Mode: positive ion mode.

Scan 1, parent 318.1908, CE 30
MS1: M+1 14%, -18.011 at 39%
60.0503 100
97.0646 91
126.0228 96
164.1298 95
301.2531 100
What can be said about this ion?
Ion formula probably C15H28NO6+. A better scan would help confirm this. Some main peaks are unassigned, so the spectrum may be mixed. Eluted at 1590 s.

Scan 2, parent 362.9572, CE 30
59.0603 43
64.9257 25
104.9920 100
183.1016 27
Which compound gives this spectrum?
Probably not a sample metabolite as such: salt cluster ion, C2H11O9Na8+. A better scan would help confirm this. (p = 0.93) The spectrum may be mixed. Eluted at 1588 s.

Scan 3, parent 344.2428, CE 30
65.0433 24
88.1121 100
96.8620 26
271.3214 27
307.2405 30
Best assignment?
Ion formula probably C18H34NO5+. Some main peaks are unassigned, so the spectrum may be mixed. The spectrum may be mixed. Eluted at 1589 s.

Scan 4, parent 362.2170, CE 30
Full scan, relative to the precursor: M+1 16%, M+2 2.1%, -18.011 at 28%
57.0335 8 C3H5O+
59.0491 7 C3H7O+
59.0602 39
60.0807 18
74.0962 51
85.0650 7 C5H9O+
88.1118 60
95.0853 7 C7H11+
97.0645 39 C6H9O+
99.0437 47 C5H7O2+
101.0594 21 C5H9O2+
102.1277 8
104.9920 100
107.9667 19
109.0644 8 C7H9O+
111.0801 18 C7H11O+
113.0595 29 C6H9O2+
115.0749 29 C6H11O2+
123.0802 19 C8H11O+
127.0754 7 C7H11O2+
131.0702 9 C6H11O3+
137.0964 7 C9H13O+
139.0747 8 C8H11O2+
157.0871 8
164.9203 24
169.0858 16 C9H13O3+
186.9948 7
220.9323 8
What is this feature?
Ion formula probably C17H32NO7+. (p = 0.59). Eluted at 1590 s.

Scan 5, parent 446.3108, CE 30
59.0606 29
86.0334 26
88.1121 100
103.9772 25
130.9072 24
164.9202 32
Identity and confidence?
By mass alone: 88.1121 C5H14N+, 59.0606 C2H7N2+. The spectrum may be mixed. Eluted at 1588 s.

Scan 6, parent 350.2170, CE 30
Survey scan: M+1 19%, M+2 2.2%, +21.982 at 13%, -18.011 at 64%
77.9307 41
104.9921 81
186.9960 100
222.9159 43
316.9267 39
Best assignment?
The ion is C16H32NO7+. A better scan would help confirm this. Some main peaks are unassigned, so the spectrum may be mixed. Eluted at 1590 s.

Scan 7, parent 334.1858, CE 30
97.0647 67 C6H9O+
101.0596 29 C5H9O2+
113.0604 41 C6H9O2+
161.8815 35
164.9203 100
Best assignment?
The ion is C15H28NO7+. A better scan would help confirm this. (p = 0.92) The spectrum may be mixed. Eluted at 1590 s.

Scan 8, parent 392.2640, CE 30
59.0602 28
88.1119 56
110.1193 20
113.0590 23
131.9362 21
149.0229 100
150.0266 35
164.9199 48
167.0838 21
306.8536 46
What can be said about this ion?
Ion formula probably C19H38NO7+. This ion alone may not settle the call. Some main peaks are unassigned, so the spectrum may be mixed. The spectrum may be mixed. Eluted at 1588 s.

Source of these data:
Organism or sample type: Caenorhabditis elegans
Acquired on: Thermo Orbitrap ID-X Tribrid
Run details: material: whole worms (day 1 adults); method: positive mode lipidomics, C18; genotype: wild type; time: day 1 adult; medium: NGM plates with OP50, 51 mM NaCl; chromatography: Reversed phase; Thermo Accucore Vanquish C18+ UHPLC (100 x 2.1mm, 1.5um)
Title: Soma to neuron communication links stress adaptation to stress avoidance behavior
